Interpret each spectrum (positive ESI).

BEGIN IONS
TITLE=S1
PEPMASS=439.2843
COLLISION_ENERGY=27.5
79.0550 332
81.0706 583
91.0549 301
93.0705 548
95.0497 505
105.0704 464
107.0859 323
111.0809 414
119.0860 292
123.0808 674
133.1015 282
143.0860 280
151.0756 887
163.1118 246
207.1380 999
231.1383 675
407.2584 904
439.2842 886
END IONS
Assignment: Best ion formula, uncertain: C28H39O4+. Estimated probability 0.81.
Fragment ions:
- 79.0550 C6H7+
- 81.0706 C6H9+
- 91.0549 C7H7+
- 93.0705 C7H9+
- 95.0497 C6H7O+
- 105.0704 C8H9+
- 107.0859 C8H11+
- 111.0809 C7H11O+
- 119.0860 C9H11+
- 123.0808 C8H11O+
- 133.1015 C10H13+
- 143.0860 C11H11+
- 151.0756 C9H11O2+
- 163.1118 C11H15O+
- 207.1380 C13H19O2+
- 231.1383 C15H19O2+
- 407.2584 C27H35O3+ (loss of CH4O)
- 439.2842 C28H39O4+ precursor

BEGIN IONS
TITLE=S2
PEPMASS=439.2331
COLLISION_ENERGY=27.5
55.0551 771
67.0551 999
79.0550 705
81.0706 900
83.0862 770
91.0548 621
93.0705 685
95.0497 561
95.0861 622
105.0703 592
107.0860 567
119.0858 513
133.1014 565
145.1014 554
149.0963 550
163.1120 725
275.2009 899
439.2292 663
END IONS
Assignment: Fragments with one fitting formula: 163.1120 C11H15O+, 149.0963 C10H13O+, 145.1014 C11H13+, 133.1014 C10H13+, 119.0858 C9H11+, 107.0860 C8H11+, 105.0703 C8H9+, 95.0861 C7H11+, 95.0497 C6H7O+, 93.0705 C7H9+, 91.0548 C7H7+, 83.0862 C6H11+. No formula scored well. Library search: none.

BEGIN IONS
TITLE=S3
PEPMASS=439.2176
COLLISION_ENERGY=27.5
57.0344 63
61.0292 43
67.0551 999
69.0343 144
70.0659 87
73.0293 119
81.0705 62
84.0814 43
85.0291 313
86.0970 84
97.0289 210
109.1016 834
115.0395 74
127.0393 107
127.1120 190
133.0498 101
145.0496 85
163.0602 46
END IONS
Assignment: Likely formula C19H34O11 ([M+H]+, ion C19H35O11+). Estimated probability 0.85.
Fragment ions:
- 57.0344 C3H5O+
- 61.0292 C2H5O2+
- 67.0551 C5H7+
- 69.0343 C4H5O+
- 73.0293 C3H5O2+
- 81.0705 C6H9+
- 85.0291 C4H5O2+
- 97.0289 C5H5O2+
- 109.1016 C8H13+
- 115.0395 C5H7O3+
- 127.0393 C6H7O3+
- 127.1120 C8H15O+
- 133.0498 C5H9O4+
- 145.0496 C6H9O4+
- 163.0602 C6H11O5+

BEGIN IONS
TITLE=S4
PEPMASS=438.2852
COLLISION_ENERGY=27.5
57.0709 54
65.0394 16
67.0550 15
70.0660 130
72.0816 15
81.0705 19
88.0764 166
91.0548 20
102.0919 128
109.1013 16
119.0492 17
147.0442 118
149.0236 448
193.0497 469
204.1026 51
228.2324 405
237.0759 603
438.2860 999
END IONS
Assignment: Best ion formula, uncertain: C24H40NO6+. Estimated probability 0.60.
Fragment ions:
- 57.0709 C4H9+
- 70.0660 C4H8N+
- 88.0764 C4H10NO+
- 102.0919 C5H12NO+
- 147.0442 C9H7O2+
- 149.0236 C8H5O3+
- 193.0497 C10H9O4+
- 204.1026 C12H14NO2+
- 228.2324 C14H30NO+
- 237.0759 C12H13O5+
- 438.2860 C24H40NO6+ precursor

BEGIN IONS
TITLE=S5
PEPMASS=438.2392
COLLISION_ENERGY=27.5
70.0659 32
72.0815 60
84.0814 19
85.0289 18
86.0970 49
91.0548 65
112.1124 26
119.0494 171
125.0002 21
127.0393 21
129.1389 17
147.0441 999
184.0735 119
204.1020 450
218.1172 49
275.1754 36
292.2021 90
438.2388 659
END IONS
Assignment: Tentatively Dicoumaroyl Spermidine, O=C(C=Cc1ccc(O)cc1)NCCCCNCCCNC(=O)C=Cc1ccc(O)cc1 (C25H31N3O4, [M+H]+). Estimated probability 0.52.
Chance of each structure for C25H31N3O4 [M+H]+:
- Dicoumaroyl Spermidine, O=C(C=Cc1ccc(O)cc1)NCCCCNCCCNC(=O)C=Cc1ccc(O)cc1 0.52
- O=C1CC(c2ccc(O)cc2)NCCCN(C(=O)C=Cc2ccc(O)cc2)CCCCN1 0.09
- O=C1CC(c2ccc(O)cc2)NCCCCN(C(=O)C=Cc2ccc(O)cc2)CCCN1 (in silico) 0.03
- other 0.36
Fragment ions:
- 72.0815 C4H10N+
- 86.0970 C5H12N+
- 91.0548 C7H7+
- 119.0494 C8H7O+
- 147.0441 C9H7O2+
- 184.0735 C9H12O4+•
- 204.1020 C12H14NO2+
- 218.1172 C13H16NO2+
- 292.2021 C16H26N3O2+
- 438.2388 C25H32N3O4+ precursor

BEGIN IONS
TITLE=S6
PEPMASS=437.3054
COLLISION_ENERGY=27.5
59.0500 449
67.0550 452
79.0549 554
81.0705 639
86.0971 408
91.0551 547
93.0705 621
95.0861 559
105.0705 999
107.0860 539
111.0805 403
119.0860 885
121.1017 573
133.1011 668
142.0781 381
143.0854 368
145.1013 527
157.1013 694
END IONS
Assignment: Fragments with one fitting formula: 157.1013 C12H13+, 145.1013 C11H13+, 143.0854 C11H11+, 133.1011 C10H13+, 121.1017 C9H13+, 119.0860 C9H11+, 111.0805 C7H11O+, 107.0860 C8H11+, 105.0705 C8H9+, 95.0861 C7H11+, 93.0705 C7H9+, 86.0971 C5H12N+, 81.0705 C6H9+, 79.0549 C6H7+. No formula scored well. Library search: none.

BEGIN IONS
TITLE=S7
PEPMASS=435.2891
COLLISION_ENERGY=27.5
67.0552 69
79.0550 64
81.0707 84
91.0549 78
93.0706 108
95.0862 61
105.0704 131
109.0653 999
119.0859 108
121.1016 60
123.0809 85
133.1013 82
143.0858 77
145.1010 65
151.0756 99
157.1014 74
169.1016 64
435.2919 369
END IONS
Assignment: Best ion formula, uncertain: C29H39O3+. Estimated probability 0.77.
Fragment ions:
- 67.0552 C5H7+
- 79.0550 C6H7+
- 81.0707 C6H9+
- 91.0549 C7H7+
- 93.0706 C7H9+
- 95.0862 C7H11+
- 105.0704 C8H9+
- 109.0653 C7H9O+
- 119.0859 C9H11+
- 121.1016 C9H13+
- 123.0809 C8H11O+
- 133.1013 C10H13+
- 143.0858 C11H11+
- 145.1010 C11H13+
- 151.0756 C9H11O2+
- 157.1014 C12H13+
- 169.1016 C13H13+
- 435.2919 C29H39O3+ precursor

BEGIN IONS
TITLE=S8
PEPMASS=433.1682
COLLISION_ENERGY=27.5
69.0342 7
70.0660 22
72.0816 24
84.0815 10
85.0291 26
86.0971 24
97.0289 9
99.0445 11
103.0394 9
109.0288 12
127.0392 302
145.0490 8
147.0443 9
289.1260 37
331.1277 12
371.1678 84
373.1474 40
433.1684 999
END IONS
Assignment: Precursor loses C2H4O2 to 373.1474. Fragments with one fitting formula: 127.0392 C6H7O3+, 86.0971 C5H12N+, 85.0291 C4H5O2+. No formula scored well. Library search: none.

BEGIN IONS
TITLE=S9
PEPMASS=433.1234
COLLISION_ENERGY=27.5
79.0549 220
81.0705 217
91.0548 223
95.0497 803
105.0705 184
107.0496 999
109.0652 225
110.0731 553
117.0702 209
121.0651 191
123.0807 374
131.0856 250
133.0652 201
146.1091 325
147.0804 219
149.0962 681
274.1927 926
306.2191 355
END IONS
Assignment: Fragments with one fitting formula: 149.0962 C10H13O+, 147.0804 C10H11O+, 131.0856 C10H11+, 123.0807 C8H11O+, 121.0651 C8H9O+, 117.0702 C9H9+, 109.0652 C7H9O+, 107.0496 C7H7O+, 105.0705 C8H9+, 95.0497 C6H7O+, 91.0548 C7H7+, 81.0705 C6H9+, 79.0549 C6H7+. Ranked ion formulas (unconfirmed): C20H26BrN4O2+ (95% of fragment height). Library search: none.

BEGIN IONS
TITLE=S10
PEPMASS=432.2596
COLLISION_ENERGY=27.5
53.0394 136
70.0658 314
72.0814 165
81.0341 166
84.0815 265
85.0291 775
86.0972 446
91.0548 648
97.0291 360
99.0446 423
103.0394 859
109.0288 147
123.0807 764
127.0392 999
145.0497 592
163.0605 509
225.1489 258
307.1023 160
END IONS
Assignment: Best ion formula, uncertain: C21H38NO8+. Estimated probability 0.59.
Fragment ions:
- 53.0394 C4H5+
- 81.0341 C5H5O+
- 85.0291 C4H5O2+
- 91.0548 C7H7+
- 97.0291 C5H5O2+
- 99.0446 C5H7O2+
- 103.0394 C4H7O3+
- 109.0288 C6H5O2+
- 123.0807 C8H11O+
- 127.0392 C6H7O3+
- 145.0497 C6H9O4+
- 163.0605 C6H11O5+
- 225.1489 C13H21O3+

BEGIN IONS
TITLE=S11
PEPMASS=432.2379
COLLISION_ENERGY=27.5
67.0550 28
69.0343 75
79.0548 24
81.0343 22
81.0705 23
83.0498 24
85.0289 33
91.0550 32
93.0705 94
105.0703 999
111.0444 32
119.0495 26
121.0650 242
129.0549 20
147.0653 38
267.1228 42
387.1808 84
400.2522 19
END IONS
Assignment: Best ion formula, uncertain: C24H34NO6+. Estimated probability 0.85.
Fragment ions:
- 69.0343 C4H5O+
- 93.0705 C7H9+
- 105.0703 C8H9+
- 121.0650 C8H9O+
- 267.1228 C14H19O5+
- 387.1808 C22H27O6+ (loss of C2H7N)

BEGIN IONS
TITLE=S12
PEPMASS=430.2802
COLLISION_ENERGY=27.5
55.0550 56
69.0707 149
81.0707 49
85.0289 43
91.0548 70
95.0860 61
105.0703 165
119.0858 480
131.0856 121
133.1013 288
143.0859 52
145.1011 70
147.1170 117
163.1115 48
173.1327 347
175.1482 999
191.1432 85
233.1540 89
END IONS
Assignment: Best ion formula, uncertain: C22H40NO7+. Estimated probability 0.81.
Fragment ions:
- 55.0550 C4H7+
- 69.0707 C5H9+
- 81.0707 C6H9+
- 85.0289 C4H5O2+
- 91.0548 C7H7+
- 95.0860 C7H11+
- 105.0703 C8H9+
- 119.0858 C9H11+
- 131.0856 C10H11+
- 133.1013 C10H13+
- 143.0859 C11H11+
- 145.1011 C11H13+
- 147.1170 C11H15+
- 163.1115 C11H15O+
- 173.1327 C13H17+
- 175.1482 C13H19+
- 191.1432 C13H19O+
- 233.1540 C15H21O2+

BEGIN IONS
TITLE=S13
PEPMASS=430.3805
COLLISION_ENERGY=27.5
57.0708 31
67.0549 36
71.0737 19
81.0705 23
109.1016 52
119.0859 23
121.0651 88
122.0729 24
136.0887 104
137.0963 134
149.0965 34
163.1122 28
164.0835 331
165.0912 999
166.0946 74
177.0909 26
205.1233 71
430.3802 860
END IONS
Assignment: Fragments with one fitting formula: 137.0963 C9H13O+, 121.0651 C8H9O+, 109.1016 C8H13+. No formula scored well. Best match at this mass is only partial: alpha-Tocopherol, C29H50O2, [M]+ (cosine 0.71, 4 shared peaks).

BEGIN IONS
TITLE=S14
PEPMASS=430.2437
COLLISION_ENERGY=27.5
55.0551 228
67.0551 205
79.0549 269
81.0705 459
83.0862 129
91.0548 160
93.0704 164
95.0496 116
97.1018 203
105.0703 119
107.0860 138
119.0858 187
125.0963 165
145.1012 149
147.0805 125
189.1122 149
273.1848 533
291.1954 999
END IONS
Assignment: Best ion formula, uncertain: C21H36NO8+. Estimated probability 0.80.
Fragment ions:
- 55.0551 C4H7+
- 67.0551 C5H7+
- 79.0549 C6H7+
- 81.0705 C6H9+
- 83.0862 C6H11+
- 91.0548 C7H7+
- 93.0704 C7H9+
- 95.0496 C6H7O+
- 97.1018 C7H13+
- 105.0703 C8H9+
- 107.0860 C8H11+
- 119.0858 C9H11+
- 125.0963 C8H13O+
- 145.1012 C11H13+
- 147.0805 C10H11O+
- 189.1122 C9H17O4+
- 273.1848 C18H25O2+
- 291.1954 C18H27O3+

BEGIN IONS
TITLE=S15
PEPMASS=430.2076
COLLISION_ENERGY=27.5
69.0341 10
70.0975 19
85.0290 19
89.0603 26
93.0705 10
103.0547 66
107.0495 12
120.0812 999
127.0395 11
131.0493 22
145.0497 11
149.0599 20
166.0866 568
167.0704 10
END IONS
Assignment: Ranked ion formulas (unconfirmed): C20H32NO9+ (96% of fragment height). Top candidate: [M+NH4]+ of C20H28O9. Under C20H32NO9+: peaks explained: 166.0866 C9H12NO2+, 103.0547 C8H7+. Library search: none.

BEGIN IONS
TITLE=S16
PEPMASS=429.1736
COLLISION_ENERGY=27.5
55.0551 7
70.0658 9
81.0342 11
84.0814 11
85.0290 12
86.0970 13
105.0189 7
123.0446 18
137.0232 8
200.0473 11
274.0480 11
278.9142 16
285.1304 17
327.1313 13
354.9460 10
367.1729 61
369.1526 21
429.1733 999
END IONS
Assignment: Precursor loses C2H4O2 to 369.1526. Fragments with one fitting formula: 137.0232 C7H5O3+, 123.0446 C7H7O2+, 105.0189 C3H5O4+, 86.0970 C5H12N+, 85.0290 C4H5O2+, 84.0814 C5H10N+, 81.0342 C5H5O+, 70.0658 C4H8N+. No formula scored well. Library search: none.

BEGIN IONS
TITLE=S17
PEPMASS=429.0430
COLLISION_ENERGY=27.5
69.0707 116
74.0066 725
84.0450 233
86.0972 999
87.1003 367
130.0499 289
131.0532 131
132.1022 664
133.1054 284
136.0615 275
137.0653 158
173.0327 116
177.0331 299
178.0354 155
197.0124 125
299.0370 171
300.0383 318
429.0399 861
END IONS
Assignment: Fragments with one fitting formula: 132.1022 C6H14NO2+, 130.0499 C5H8NO3+, 86.0972 C5H12N+, 84.0450 C4H6NO+. No formula scored well. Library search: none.

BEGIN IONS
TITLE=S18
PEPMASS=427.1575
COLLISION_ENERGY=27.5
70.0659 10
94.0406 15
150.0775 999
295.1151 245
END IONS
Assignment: Tentatively CC(O)C(NC(=O)N(C)c1ncnc2c1ncn2C1OC(CO)C(O)C1O)C(=O)O (C16H22N6O8, [M+H]+). Estimated probability 0.68.
Chance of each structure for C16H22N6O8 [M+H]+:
- CC(O)C(NC(=O)N(C)c1ncnc2c1ncn2C1OC(CO)C(O)C1O)C(=O)O 0.68
- CN(C(=O)NC1OCC(O)C1O)c1ncnc2c1ncn2C1OC(CO)C(O)C1O 0.04
- CC(O)C(NC(=O)N(C)c1ncnc2c1ncn2C1(CO)OCC(O)C1O)C(=O)O 0.03
- other 0.25
Fragment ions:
- 150.0775 C6H8N5+
- 295.1151 C11H15N6O4+

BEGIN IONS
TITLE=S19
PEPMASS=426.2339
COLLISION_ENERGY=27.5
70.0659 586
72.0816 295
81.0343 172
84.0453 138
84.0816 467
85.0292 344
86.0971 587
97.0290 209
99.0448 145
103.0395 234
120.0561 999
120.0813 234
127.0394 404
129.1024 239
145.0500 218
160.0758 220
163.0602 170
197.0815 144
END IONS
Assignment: Fragments with one fitting formula: 145.0500 C6H9O4+, 129.1024 C6H13N2O+, 127.0394 C6H7O3+, 120.0813 C8H10N+, 120.0561 C6H6N3+, 103.0395 C4H7O3+, 99.0448 C5H7O2+, 97.0290 C5H5O2+, 86.0971 C5H12N+. No formula scored well. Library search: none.

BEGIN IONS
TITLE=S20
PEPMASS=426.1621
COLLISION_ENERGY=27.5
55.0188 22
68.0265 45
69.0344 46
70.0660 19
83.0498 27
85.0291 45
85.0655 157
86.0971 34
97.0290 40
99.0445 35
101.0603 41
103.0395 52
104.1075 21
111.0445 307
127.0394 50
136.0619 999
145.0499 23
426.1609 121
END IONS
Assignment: Likely formula C17H23N5O8 ([M+H]+, ion C17H24N5O8+). Estimated probability 0.83.
Fragment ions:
- 69.0344 C4H5O+
- 85.0291 C4H5O2+
- 85.0655 C5H9O+
- 97.0290 C5H5O2+
- 101.0603 C5H9O2+
- 103.0395 C4H7O3+
- 111.0445 C6H7O2+
- 127.0394 C6H7O3+
- 136.0619 C5H6N5+
- 426.1609 C17H24N5O8+ precursor

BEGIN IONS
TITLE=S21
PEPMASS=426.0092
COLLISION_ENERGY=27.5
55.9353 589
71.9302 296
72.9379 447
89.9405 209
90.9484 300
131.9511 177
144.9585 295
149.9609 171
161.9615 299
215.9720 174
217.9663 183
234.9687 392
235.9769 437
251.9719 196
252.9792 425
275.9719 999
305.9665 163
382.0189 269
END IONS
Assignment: Reads as inorganic or metal-containing ion. Estimated probability 0.65.

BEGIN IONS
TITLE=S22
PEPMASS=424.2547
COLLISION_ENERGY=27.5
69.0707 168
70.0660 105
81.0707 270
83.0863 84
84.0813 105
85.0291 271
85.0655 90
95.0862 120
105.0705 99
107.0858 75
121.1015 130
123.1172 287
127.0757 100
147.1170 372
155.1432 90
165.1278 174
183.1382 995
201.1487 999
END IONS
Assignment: Likely formula C19H34O9 ([M+NH4]+, ion C19H38NO9+). Estimated probability 0.80.
Fragment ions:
- 69.0707 C5H9+
- 81.0707 C6H9+
- 83.0863 C6H11+
- 85.0291 C4H5O2+
- 85.0655 C5H9O+
- 95.0862 C7H11+
- 105.0705 C8H9+
- 107.0858 C8H11+
- 121.1015 C9H13+
- 123.1172 C9H15+
- 127.0757 C7H11O2+
- 147.1170 C11H15+
- 155.1432 C10H19O+
- 165.1278 C11H17O+
- 183.1382 C11H19O2+
- 201.1487 C11H21O3+

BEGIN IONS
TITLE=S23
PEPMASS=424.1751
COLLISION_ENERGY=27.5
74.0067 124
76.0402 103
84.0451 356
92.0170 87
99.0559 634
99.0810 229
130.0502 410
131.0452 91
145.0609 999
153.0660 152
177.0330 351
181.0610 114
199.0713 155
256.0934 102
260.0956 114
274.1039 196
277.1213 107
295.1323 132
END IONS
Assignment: Likely formula C16H29N3O8S ([M+H]+, ion C16H30N3O8S+). Estimated probability 0.88.
Fragment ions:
- 74.0067 C2H4NS+
- 76.0402 C2H6NO2+
- 84.0451 C4H6NO+
- 92.0170 C2H6NOS+
- 99.0559 C4H7N2O+
- 99.0810 C6H11O+
- 130.0502 C5H8NO3+
- 131.0452 C4H7N2O3+
- 145.0609 C5H9N2O3+
- 153.0660 C7H9N2O2+
- 181.0610 C8H9N2O3+
- 199.0713 C8H11N2O4+
- 256.0934 C10H14N3O5+
- 260.0956 C11H18NO4S+
- 274.1039 C10H16N3O6+
- 295.1323 C11H23N2O5S+

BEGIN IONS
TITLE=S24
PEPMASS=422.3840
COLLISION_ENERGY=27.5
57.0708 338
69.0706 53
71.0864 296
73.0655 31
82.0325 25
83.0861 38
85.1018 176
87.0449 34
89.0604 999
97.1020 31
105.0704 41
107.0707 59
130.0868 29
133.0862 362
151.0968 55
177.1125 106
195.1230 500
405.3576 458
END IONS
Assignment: Likely 2-[2-[2-(2-pentadecoxyethoxy)ethoxy]ethoxy]ethanol, CCCCCCCCCCCCCCCOCCOCCOCCOCCO or a close isomer (C23H48O5, [M+NH4]+). Class: Organooxygen compounds. Estimated probability 0.71.
Chance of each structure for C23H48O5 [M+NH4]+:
- 2-[2-[2-(2-pentadecoxyethoxy)ethoxy]ethoxy]ethanol, CCCCCCCCCCCCCCCOCCOCCOCCOCCO 0.71
- other 0.29
Fragment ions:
- 57.0708 C4H9+
- 69.0706 C5H9+
- 71.0864 C5H11+
- 85.1018 C6H13+
- 105.0704 C8H9+
- 107.0707 C4H11O3+
- 151.0968 C6H15O4+
- 195.1230 C8H19O5+
- 405.3576 C23H49O5+ (loss of NH3)

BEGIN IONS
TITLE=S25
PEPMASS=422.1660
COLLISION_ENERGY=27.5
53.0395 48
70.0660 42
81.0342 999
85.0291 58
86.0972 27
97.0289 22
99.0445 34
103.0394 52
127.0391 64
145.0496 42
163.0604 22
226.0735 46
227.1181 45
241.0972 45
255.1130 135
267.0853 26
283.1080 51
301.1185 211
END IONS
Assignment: Fragments with one fitting formula: 127.0391 C6H7O3+, 103.0394 C4H7O3+, 85.0291 C4H5O2+, 81.0342 C5H5O+. No formula scored well. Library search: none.

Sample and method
Organism listed for the study: Begonia cucullata
Acquired on: Q Exactive
Title: Reference metabolome of Begonia cucullata, several tissues, redundant spectra removed
